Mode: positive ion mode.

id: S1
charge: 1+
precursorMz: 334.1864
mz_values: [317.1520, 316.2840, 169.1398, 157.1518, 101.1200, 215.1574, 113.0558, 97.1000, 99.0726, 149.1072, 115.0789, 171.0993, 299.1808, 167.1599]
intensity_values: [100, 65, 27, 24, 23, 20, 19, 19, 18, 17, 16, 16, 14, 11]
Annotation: Low-mass fragments fit 149.1072 C9H13N2+. It comes off at 663 s.

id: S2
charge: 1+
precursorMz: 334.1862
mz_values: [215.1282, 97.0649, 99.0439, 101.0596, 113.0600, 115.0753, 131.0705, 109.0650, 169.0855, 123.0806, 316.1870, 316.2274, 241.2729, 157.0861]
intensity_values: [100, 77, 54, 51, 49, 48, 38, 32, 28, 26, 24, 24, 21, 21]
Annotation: Ion formula probably C15H28NO7+. This spectrum alone may not be enough to confirm it. It comes off at 689 s.
Annotated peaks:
  215.1282 C11H19O4+ (loss of C4H9NO3)
  169.0855 C9H13O3+ (loss of C6H15NO4)
  157.0861 C8H13O3+ (loss of C7H15NO4)
  131.0705 C6H11O3+
  123.0806 C8H11O+
  115.0753 C6H11O2+
  113.0600 C6H9O2+
  109.0650 C7H9O+
  101.0596 C5H9O2+
  99.0439 C5H7O2+
  97.0649 C6H9O+

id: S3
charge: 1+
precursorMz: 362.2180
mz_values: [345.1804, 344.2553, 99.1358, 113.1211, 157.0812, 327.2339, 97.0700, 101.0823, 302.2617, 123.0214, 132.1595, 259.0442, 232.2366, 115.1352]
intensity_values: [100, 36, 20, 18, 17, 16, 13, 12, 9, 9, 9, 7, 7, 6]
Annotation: The ion is C17H32NO7+. This scan alone may not settle the call. It comes off at 653 s.

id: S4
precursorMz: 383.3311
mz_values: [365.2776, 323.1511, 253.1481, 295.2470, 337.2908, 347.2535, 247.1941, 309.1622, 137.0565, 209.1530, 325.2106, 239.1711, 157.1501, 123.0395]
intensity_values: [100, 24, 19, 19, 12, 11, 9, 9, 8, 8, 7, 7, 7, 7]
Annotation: Ion formula probably C27H43O+. Another ion of the same compound would help confirm this. It comes off at 677 s.

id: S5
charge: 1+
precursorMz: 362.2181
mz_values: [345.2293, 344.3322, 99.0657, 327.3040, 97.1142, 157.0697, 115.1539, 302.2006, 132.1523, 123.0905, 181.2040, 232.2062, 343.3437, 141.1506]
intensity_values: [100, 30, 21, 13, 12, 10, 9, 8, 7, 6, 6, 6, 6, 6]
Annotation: Ion formula probably C17H32NO7+. This scan alone may not settle the call. It comes off at 672 s.

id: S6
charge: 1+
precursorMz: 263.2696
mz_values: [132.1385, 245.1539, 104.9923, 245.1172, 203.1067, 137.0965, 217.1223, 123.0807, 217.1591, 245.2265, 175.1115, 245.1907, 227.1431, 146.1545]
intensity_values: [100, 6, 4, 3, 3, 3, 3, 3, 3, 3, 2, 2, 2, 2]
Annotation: Ion formula probably C14H35N2O2+. It comes off at 683 s.
Annotated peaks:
  132.1385 C7H18NO+ (loss of C7H17NO)

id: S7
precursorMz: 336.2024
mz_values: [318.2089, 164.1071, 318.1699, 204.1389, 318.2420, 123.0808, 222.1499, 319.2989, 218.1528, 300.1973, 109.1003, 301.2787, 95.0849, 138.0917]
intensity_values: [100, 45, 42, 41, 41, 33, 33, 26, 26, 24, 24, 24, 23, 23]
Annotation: Ion formula probably C15H30NO7+. Another ion of the same compound would help confirm this. It comes off at 685 s.

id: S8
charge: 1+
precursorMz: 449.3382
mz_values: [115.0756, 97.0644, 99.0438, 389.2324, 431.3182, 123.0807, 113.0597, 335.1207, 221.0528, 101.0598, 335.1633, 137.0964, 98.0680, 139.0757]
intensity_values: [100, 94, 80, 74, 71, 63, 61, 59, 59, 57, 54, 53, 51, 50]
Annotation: Ion formula probably C26H45N2O4+. This scan alone may not settle the call. It comes off at 682 s.

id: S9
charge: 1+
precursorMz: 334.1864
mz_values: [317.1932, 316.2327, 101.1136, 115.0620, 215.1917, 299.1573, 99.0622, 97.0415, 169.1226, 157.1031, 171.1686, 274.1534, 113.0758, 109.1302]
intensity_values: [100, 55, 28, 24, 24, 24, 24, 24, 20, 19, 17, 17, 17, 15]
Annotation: Low-mass fragments fit 169.1226 C10H17O2+. It comes off at 680 s.

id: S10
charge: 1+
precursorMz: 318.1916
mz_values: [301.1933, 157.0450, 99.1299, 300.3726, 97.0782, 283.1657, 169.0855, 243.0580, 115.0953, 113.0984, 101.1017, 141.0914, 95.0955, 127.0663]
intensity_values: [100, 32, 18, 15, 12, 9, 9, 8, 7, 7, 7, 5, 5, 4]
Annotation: The ion is C15H28NO6+. This scan alone may not settle the call. Much of the strong signal is not assigned to this ion. It comes off at 681 s.

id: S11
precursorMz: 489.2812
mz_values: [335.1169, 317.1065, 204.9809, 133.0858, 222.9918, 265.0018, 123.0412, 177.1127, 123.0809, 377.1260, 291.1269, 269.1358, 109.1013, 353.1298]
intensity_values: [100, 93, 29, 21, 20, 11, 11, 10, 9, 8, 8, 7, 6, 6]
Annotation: Low-mass fragments fit 133.0858 C6H13O3+, 123.0809 C8H11O+, 109.1013 C8H13+. Commonly read as 133.0858 (polyethylene glycol unit), though other structures fit. It comes off at 684 s.

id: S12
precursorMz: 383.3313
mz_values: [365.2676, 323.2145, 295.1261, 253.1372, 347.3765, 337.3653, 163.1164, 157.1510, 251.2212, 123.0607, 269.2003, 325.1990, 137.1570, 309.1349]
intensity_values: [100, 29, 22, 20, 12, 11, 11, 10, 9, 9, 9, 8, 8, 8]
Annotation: Ion formula probably C27H43O+. This scan alone may not settle the call. It comes off at 669 s.

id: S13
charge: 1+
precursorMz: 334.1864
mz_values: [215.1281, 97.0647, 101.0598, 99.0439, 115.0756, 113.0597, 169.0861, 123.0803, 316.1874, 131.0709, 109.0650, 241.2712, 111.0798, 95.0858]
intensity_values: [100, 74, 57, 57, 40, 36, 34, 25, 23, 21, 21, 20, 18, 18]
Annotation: Ion formula probably C15H28NO7+. This spectrum alone may not be enough to confirm it. It comes off at 662 s.
Annotated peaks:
  215.1281 C11H19O4+ (loss of C4H9NO3)
  169.0861 C9H13O3+ (loss of C6H15NO4)
  131.0709 C6H11O3+
  123.0803 C8H11O+
  115.0756 C6H11O2+
  113.0597 C6H9O2+
  111.0798 C7H11O+
  109.0650 C7H9O+
  101.0598 C5H9O2+
  99.0439 C5H7O2+
  97.0647 C6H9O+
  95.0858 C7H11+

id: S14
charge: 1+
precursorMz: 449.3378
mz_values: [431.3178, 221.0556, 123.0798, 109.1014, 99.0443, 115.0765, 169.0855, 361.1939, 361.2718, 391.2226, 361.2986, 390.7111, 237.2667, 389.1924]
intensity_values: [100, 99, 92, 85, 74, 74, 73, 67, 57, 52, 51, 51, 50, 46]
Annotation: Ion formula probably C26H45N2O4+. This scan alone may not settle the call. It comes off at 690 s.

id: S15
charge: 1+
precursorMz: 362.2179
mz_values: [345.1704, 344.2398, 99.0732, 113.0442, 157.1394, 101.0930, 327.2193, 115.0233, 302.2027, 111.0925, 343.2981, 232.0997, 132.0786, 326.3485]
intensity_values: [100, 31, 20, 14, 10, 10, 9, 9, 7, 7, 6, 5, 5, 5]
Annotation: The ion is C17H32NO7+. This scan alone may not settle the call. It comes off at 664 s.

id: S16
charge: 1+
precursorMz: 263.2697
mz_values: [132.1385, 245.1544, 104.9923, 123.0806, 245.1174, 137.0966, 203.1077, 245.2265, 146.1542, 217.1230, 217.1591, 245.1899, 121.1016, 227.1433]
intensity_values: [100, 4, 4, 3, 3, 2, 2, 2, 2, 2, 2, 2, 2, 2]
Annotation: Ion formula probably C14H35N2O2+. It comes off at 653 s.
Annotated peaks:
  132.1385 C7H18NO+ (loss of C7H17NO)

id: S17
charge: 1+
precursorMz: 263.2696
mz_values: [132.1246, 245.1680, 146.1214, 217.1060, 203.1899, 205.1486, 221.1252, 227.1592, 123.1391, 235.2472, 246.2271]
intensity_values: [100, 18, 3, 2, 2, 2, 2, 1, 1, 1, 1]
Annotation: Ion formula probably C14H35N2O2+. This scan alone may not settle the call. It comes off at 684 s.

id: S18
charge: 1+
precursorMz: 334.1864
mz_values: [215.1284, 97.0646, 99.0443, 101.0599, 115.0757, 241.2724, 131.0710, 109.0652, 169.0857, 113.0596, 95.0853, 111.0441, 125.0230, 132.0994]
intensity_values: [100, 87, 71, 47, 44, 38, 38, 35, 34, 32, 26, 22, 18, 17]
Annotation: Ion formula probably C15H28NO7+. This spectrum alone may not be enough to confirm it. It comes off at 671 s.
Annotated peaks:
  215.1284 C11H19O4+ (loss of C4H9NO3)
  169.0857 C9H13O3+ (loss of C6H15NO4)
  131.0710 C6H11O3+
  125.0230 C6H5O3+
  115.0757 C6H11O2+
  113.0596 C6H9O2+
  111.0441 C6H7O2+
  109.0652 C7H9O+
  101.0599 C5H9O2+
  99.0443 C5H7O2+
  97.0646 C6H9O+
  95.0853 C7H11+

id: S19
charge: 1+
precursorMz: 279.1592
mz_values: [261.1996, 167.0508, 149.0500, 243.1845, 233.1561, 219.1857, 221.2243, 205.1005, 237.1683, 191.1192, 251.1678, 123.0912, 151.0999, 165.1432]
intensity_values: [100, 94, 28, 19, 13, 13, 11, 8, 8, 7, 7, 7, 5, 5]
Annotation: The ion is C16H23O4+. This scan alone may not settle the call. Much of the strong signal is not assigned to this ion. It comes off at 697 s.

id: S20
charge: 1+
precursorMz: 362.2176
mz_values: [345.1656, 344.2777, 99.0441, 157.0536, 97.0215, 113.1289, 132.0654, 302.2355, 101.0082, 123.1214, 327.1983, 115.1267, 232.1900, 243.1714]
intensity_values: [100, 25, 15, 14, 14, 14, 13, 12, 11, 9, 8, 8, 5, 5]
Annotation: The ion is C17H32NO7+. This scan alone may not settle the call. It comes off at 692 s.

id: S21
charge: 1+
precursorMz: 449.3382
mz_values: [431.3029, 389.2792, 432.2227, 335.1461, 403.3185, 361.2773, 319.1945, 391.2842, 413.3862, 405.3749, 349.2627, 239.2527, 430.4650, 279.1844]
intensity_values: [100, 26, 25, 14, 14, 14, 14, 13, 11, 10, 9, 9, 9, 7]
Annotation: Tentative formulas, best first: C26H45N2O4+ (score 0.25, explains 46%). It comes off at 683 s.

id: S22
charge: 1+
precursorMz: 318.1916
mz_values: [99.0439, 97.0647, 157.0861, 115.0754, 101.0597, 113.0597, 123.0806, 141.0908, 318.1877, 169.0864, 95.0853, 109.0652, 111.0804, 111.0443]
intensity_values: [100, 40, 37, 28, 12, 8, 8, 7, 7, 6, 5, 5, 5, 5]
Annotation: Likely formula C15H24O6 ([M+NH4]+, ion C15H28NO6+). It comes off at 681 s.
Ranked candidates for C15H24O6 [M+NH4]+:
  CC=COC1C(C2COC(C)(C)O2)OC2OC(C)(C)OC21, p=11%
  other, p=89%
Annotated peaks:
  318.1877 precursor
  169.0864 C9H13O3+ (loss of C6H15NO3)
  157.0861 C8H13O3+ (loss of C7H15NO3)
  141.0908 C8H13O2+ (loss of C7H15NO4)
  123.0806 C8H11O+ (loss of C7H17NO5)
  115.0754 C6H11O2+
  113.0597 C6H9O2+
  111.0804 C7H11O+
  111.0443 C6H7O2+
  109.0652 C7H9O+
  101.0597 C5H9O2+
  99.0439 C5H7O2+
  97.0647 C6H9O+
  95.0853 C7H11+

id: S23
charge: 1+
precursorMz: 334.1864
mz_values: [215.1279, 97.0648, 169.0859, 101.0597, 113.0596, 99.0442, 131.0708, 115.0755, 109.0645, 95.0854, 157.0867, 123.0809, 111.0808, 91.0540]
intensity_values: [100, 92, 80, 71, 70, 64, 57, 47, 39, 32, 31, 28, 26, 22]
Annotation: Ion formula probably C15H28NO7+. This spectrum alone may not be enough to confirm it. It comes off at 679 s.
Annotated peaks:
  215.1279 C11H19O4+ (loss of C4H9NO3)
  169.0859 C9H13O3+ (loss of C6H15NO4)
  157.0867 C8H13O3+ (loss of C7H15NO4)
  131.0708 C6H11O3+
  123.0809 C8H11O+
  115.0755 C6H11O2+
  113.0596 C6H9O2+
  111.0808 C7H11O+
  109.0645 C7H9O+
  101.0597 C5H9O2+
  99.0442 C5H7O2+
  97.0648 C6H9O+
  95.0854 C7H11+
  91.0540 C7H7+

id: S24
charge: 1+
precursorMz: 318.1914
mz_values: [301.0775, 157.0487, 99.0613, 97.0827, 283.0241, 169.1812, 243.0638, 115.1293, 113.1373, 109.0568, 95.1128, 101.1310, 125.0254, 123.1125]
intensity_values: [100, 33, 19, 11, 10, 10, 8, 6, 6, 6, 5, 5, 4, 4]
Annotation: The ion is C15H28NO6+. This scan alone may not settle the call. Much of the strong signal is not assigned to this ion. It comes off at 665 s.

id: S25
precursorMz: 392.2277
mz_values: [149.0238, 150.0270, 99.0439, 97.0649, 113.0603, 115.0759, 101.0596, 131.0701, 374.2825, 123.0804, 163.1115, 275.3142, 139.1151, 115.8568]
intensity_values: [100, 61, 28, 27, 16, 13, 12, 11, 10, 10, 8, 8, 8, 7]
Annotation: Low-mass fragments fit 163.1115 C11H15O+, 131.0701 C6H11O3+, 123.0804 C8H11O+, 115.0759 C6H11O2+, 113.0603 C6H9O2+, 101.0596 C5H9O2+, 99.0439 C5H7O2+, 97.0649 C6H9O+. It comes off at 655 s.

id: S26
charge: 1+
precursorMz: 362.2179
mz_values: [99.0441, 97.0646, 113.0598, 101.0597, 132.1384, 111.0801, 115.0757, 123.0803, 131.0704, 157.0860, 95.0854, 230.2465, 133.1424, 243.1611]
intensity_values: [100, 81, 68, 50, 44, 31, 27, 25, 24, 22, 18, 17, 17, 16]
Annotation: The ion is C17H32NO7+. This scan alone may not settle the call. It comes off at 663 s.
Annotated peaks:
  243.1611 C16H21NO+•
  157.0860 C8H13O3+
  131.0704 C6H11O3+
  123.0803 C8H11O+
  115.0757 C6H11O2+
  113.0598 C6H9O2+
  111.0801 C7H11O+
  101.0597 C5H9O2+
  99.0441 C5H7O2+
  97.0646 C6H9O+
  95.0854 C7H11+

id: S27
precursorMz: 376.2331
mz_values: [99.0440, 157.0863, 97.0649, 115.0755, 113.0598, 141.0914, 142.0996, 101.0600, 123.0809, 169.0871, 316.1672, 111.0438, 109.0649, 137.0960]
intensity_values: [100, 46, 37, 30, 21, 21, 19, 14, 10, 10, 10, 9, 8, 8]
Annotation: Tentative formulas, best first: C18H34NO7+ (score 0.71, explains 77%). If C18H34NO7+: assigned ions: 157.0863 C8H13O3+, 141.0914 C8H13O2+, 137.0960 C9H13O+, 123.0809 C8H11O+, 115.0755 C6H11O2+, 113.0598 C6H9O2+, 111.0438 C6H7O2+, 109.0649 C7H9O+, 101.0600 C5H9O2+, 99.0440 C5H7O2+, 97.0649 C6H9O+. It comes off at 657 s.

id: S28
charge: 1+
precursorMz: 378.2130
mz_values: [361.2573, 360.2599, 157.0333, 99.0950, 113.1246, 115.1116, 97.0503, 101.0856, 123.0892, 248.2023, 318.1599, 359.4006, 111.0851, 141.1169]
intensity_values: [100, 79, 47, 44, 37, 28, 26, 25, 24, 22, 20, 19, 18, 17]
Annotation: Low-mass fragments fit 115.1116 C7H15O+. It comes off at 662 s.

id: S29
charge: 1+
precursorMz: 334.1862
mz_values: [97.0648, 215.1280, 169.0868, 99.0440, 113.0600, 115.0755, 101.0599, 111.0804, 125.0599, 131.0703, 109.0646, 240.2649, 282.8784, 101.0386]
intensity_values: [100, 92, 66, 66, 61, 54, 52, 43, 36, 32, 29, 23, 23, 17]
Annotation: Ion formula probably C15H28NO7+. This spectrum alone may not be enough to confirm it. It comes off at 649 s.
Annotated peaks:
  215.1280 C11H19O4+ (loss of C4H9NO3)
  169.0868 C9H13O3+ (loss of C6H15NO4)
  131.0703 C6H11O3+
  125.0599 C7H9O2+
  115.0755 C6H11O2+
  113.0600 C6H9O2+
  111.0804 C7H11O+
  109.0646 C7H9O+
  101.0599 C5H9O2+
  101.0386 C8H5+
  99.0440 C5H7O2+
  97.0648 C6H9O+

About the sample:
Acquired on: LTQ Velos ETD
Run type: blank
Method: LC-MS/MS lipidomics positive mode
Data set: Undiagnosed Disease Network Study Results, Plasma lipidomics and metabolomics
